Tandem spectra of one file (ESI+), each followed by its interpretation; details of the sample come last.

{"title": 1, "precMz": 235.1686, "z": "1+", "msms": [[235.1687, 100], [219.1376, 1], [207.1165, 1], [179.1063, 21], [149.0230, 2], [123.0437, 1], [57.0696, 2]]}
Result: Neutral losses: C4H8 to 179.1063. [M+H]+ of C15H22O2, probably 3,5-Ditert-butyl-4-hydroxybenzaldehyde, CC(C)(C)c1cc(C=O)cc(C(C)(C)C)c1O. Estimated probability 0.86. Eluted at 18.6 min.
Possible structures for C15H22O2 [M+H]+ (probability): 3,5-Ditert-butyl-4-hydroxybenzaldehyde, CC(C)(C)c1cc(C=O)cc(C(C)(C)C)c1O (0.86) | 3,5-Di-tert-butylsalicylaldehyde, CC(C)(C)c1cc(C=O)c(O)c(C(C)(C)C)c1 (0.06) | none of these (0.08)

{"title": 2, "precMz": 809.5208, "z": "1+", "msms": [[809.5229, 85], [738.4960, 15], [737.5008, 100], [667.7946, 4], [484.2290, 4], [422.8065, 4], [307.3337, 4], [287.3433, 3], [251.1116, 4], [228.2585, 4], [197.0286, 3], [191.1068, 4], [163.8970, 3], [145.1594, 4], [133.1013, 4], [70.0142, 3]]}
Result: Likely formula C39H78O15 ([M+Na]+, ion C39H78NaO15+). Another ion of the same compound would help confirm this. Estimated probability 0.72. Eluted at 18.3 min.

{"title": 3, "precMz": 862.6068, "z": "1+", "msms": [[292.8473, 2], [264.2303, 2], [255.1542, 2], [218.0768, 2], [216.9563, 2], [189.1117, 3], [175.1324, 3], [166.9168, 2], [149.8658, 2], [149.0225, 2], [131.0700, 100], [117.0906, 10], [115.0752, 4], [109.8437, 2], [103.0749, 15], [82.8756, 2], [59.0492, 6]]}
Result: Best ion formula, uncertain: C42H88NO16+. Estimated probability 0.57. Eluted at 18.7 min.
Possible structures for C42H84O16 [M+NH4]+ (probability): CC(O)COC(C)COC(C)COC(C)COC(C)COC(C)COC(C)COC(C)COC(C)COC(C)COC(C)COC(C)COC(C)COC(C)C(=O)O (in silico) (0.08) | CC(O)COC(C)COC(C)COC(C)COC(C)COC(C)COC(C)COC(C)COC(C)COC(C)COC(C)COC(C)COC(C)COCCC(=O)O (0.05) | none of these (0.87)

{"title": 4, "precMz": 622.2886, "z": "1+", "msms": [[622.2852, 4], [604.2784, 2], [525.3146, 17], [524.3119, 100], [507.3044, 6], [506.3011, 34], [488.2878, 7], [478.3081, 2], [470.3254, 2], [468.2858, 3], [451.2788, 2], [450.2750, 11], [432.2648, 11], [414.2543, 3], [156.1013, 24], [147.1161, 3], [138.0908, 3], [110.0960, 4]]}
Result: Neutral losses: H3PO4 to 524.3119. Low-mass fragments fit 156.1013 C8H14NO2+. No confident formula. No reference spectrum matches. Eluted at 18.1 min.

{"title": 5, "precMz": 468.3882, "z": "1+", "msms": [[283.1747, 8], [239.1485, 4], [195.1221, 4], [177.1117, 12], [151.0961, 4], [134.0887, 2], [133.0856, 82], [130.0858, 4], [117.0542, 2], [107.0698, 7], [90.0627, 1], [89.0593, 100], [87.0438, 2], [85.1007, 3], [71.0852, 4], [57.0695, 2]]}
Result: Likely formula C24H50O7 ([M+NH4]+, ion C24H54NO7+). Class: Organooxygen compounds. Estimated probability 0.83. Eluted at 19.1 min.
Possible structures for C24H50O7 [M+NH4]+ (probability): Hexaethylene glycol monododecyl ether, CCCCCCCCCCCCOCCOCCOCCOCCOCCOCCO (0.38) | CCCCCCCCCCC(C)OCCOCCOCCOCCOCCOCCO (in silico) (0.05) | none of these (0.57)

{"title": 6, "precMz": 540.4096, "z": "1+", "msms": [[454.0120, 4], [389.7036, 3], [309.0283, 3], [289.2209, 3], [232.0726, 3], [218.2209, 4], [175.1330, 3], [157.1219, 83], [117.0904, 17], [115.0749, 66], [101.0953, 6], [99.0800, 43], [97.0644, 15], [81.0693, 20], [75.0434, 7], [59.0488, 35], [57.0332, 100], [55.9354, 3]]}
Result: Likely formula C27H54O9 ([M+NH4]+, ion C27H58NO9+). Class: Organooxygen compounds. Estimated probability 0.90. Eluted at 17.8 min.
Possible structures for C27H54O9 [M+NH4]+ (probability): C=CCOCC(C)OCC(C)OCC(C)OCC(C)OCC(C)OCC(C)OCC(C)OCC(C)O (in silico) (0.19) | C=CCOC(C)COC(C)COC(C)COC(C)COC(C)COC(C)COC(C)COC(C)CO (in silico) (0.03) | none of these (0.78)

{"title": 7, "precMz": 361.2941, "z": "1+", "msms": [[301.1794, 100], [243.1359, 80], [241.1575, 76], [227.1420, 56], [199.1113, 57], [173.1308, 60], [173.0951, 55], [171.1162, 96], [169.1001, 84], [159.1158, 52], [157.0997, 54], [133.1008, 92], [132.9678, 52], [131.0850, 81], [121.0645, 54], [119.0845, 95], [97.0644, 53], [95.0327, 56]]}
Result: Best ion formula, uncertain: C20H41O5+. This scan alone may not settle the call. Eluted at 18.0 min.

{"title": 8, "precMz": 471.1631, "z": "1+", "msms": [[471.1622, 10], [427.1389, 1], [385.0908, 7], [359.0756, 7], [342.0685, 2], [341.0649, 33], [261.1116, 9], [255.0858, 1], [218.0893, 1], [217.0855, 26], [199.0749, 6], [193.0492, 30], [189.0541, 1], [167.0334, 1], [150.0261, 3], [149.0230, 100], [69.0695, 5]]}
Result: Ranked ion formulas (unconfirmed): C25H27O9+, score 0.71. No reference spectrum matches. Eluted at 18.2 min.

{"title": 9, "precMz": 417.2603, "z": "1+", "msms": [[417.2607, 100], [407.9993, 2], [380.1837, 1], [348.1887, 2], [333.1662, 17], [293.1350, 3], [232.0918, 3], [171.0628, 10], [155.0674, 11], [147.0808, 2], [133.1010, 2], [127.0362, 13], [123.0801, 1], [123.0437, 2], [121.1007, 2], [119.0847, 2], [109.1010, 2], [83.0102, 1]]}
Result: Best ion formula, uncertain: C23H38NaO5+. Estimated probability 0.51. Eluted at 19.0 min.

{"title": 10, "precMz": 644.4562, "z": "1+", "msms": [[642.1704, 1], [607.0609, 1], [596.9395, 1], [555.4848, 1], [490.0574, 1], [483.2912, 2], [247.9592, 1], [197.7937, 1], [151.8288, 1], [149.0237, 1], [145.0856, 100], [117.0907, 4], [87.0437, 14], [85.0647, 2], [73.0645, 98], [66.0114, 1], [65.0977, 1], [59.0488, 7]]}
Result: Likely formula C31H62O12 ([M+NH4]+, ion C31H66NO12+). Estimated probability 0.74. Eluted at 17.9 min.

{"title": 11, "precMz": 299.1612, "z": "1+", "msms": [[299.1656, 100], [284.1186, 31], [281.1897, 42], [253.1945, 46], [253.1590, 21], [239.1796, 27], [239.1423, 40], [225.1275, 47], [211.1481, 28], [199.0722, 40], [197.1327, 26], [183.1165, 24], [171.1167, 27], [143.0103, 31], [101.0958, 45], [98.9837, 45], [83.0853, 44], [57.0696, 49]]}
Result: Best ion formula, uncertain: C12H28O6P+. This scan alone may not settle the call. Eluted at 18.9 min.

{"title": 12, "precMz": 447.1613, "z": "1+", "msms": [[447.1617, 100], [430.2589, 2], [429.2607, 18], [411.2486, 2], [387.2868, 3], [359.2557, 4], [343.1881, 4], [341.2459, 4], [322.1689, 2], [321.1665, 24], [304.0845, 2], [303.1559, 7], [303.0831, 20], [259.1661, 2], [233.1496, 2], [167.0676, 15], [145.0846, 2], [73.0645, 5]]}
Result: Best ion formula, uncertain: C21H28NaO9+. Eluted at 18.1 min.

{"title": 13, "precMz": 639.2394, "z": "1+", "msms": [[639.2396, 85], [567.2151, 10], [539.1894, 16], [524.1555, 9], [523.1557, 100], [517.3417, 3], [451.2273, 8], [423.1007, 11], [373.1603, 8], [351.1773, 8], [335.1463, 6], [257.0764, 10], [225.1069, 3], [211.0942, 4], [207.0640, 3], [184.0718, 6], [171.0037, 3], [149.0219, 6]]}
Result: Likely formula C32H40O12 ([M+Na]+, ion C32H40NaO12+). Estimated probability 0.85. Eluted at 18.3 min.

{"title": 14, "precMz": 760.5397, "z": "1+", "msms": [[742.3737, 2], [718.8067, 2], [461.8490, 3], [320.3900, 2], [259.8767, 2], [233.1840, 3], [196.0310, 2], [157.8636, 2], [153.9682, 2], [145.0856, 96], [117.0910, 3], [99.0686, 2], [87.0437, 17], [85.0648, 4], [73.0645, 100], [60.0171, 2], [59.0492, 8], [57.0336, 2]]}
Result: Low-mass fragments fit 145.0856 C7H13O3+, 87.0437 C4H7O2+, 73.0645 C4H9O+, 59.0492 C3H7O+. No confident formula. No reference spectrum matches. Eluted at 18.9 min.

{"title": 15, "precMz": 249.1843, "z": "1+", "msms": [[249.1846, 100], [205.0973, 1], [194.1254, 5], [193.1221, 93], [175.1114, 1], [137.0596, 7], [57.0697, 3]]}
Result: Neutral losses: C4H8 to 193.1221. [M+H]+ of C16H24O2, probably 3',5'-Bis(tert-butyl)-4'-hydroxyacetophenone, CC(=O)c1cc(C(C)(C)C)c(O)c(C(C)(C)C)c1. Estimated probability 0.75. Eluted at 18.5 min.
Possible structures for C16H24O2 [M+H]+ (probability): 3',5'-Bis(tert-butyl)-4'-hydroxyacetophenone, CC(=O)c1cc(C(C)(C)C)c(O)c(C(C)(C)C)c1 (0.75) | 1-(3,5-ditert-butyl-2-hydroxyphenyl)ethanone, CC(=O)c1cc(C(C)(C)C)cc(C(C)(C)C)c1O (0.03) | 7-tert-butyl-2,2,8-trimethyl-3,4-dihydrochromen-6-ol, Cc1c2c(cc(O)c1C(C)(C)C)CCC(C)(C)O2 (0.03) | none of these (0.19)

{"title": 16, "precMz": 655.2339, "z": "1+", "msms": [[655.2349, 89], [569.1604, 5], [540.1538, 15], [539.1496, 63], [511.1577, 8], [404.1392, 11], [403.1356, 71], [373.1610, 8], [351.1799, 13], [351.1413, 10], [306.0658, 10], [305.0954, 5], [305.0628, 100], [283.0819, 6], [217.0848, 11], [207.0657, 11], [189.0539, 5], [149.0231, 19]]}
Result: Likely formula C32H40O13 ([M+Na]+, ion C32H40NaO13+). Estimated probability 0.81. Eluted at 18.3 min.

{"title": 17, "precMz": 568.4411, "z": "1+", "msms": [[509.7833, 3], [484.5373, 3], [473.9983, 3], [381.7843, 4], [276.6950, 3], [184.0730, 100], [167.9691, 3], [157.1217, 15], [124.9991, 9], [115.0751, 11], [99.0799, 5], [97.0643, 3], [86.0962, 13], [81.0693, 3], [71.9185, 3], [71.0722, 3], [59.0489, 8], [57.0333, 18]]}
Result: Low-mass fragments fit 157.1217 C9H17O2+, 115.0751 C6H11O2+, 86.0962 C5H12N+, 59.0489 C3H7O+, 57.0333 C3H5O+. No confident formula. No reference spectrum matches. Eluted at 17.7 min.

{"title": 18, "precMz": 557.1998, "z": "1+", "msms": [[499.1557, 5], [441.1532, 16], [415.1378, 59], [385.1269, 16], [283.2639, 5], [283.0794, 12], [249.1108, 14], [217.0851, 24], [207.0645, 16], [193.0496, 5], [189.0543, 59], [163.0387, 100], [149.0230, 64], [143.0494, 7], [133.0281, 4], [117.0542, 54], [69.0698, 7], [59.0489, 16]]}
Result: Best ion formula, uncertain: C29H33O11+. Estimated probability 0.82. Eluted at 18.4 min.

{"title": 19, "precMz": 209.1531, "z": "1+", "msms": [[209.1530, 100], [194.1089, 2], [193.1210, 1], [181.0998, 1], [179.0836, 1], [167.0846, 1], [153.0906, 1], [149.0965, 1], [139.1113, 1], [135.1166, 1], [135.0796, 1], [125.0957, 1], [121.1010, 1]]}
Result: Neutral losses: C4H8 to 153.0906. Ion formula C13H21O2+; adduct and structure open. This scan alone may not settle the call. Estimated probability 0.97. Eluted at 18.4 min.

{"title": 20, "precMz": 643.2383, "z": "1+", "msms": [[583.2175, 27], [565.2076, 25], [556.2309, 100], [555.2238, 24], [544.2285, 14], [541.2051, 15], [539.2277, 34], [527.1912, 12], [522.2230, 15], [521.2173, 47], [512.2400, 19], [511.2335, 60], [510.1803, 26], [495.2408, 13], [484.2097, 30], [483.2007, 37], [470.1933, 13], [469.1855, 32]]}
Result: Neutral losses: C2H4O2 to 583.2175. Likely formula C34H34N4O9 ([M+H]+, ion C34H35N4O9+). Estimated probability 0.81. Eluted at 18.7 min.

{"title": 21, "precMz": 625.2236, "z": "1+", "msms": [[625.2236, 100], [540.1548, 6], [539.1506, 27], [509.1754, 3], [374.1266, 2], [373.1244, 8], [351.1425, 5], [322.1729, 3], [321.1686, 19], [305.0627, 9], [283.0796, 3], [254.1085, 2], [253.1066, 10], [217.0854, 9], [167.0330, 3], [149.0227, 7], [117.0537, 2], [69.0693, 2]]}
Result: Best ion formula, uncertain: C31H38NaO12+. Estimated probability 0.53. Eluted at 18.7 min.

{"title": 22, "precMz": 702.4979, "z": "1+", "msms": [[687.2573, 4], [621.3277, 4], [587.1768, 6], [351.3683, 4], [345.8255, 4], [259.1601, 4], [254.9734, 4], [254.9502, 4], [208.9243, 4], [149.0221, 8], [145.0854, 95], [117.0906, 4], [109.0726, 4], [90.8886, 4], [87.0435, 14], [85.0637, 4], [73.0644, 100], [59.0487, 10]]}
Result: Best ion formula, uncertain: C34H72NO13+. Estimated probability 0.68. Eluted at 18.6 min.

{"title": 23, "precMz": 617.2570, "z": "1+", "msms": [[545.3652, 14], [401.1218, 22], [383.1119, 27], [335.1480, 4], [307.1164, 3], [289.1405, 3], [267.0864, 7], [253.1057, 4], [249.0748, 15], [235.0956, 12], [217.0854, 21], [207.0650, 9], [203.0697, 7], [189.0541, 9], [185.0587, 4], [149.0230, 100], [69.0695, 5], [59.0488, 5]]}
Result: Likely formula C32H40O12 ([M+H]+, ion C32H41O12+). Estimated probability 0.87. Eluted at 18.4 min.

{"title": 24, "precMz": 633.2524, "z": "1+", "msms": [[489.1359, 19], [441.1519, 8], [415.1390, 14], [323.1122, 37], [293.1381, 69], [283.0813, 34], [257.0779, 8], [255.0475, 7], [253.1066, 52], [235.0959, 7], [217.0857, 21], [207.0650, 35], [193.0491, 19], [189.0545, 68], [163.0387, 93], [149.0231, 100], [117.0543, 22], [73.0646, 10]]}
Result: Best ion formula, uncertain: C32H41O13+. Estimated probability 0.65. Eluted at 18.3 min.

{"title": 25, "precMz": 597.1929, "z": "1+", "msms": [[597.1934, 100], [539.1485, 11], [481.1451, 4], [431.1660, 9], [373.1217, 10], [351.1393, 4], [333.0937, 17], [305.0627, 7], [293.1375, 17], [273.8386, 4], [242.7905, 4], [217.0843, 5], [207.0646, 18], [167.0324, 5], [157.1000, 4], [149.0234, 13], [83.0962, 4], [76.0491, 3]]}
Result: Likely formula C29H34O12 ([M+Na]+, ion C29H34NaO12+). Estimated probability 0.78. Eluted at 17.8 min.

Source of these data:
Source given for the study: environmental samples
Mass spectrometer: Q Exactive
Preparation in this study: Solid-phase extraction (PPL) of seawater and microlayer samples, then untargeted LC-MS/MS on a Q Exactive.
Extract: solid-phase extraction (PPL)
Setting: seaspray mesocosm
Material: dissolved organic matter
Study: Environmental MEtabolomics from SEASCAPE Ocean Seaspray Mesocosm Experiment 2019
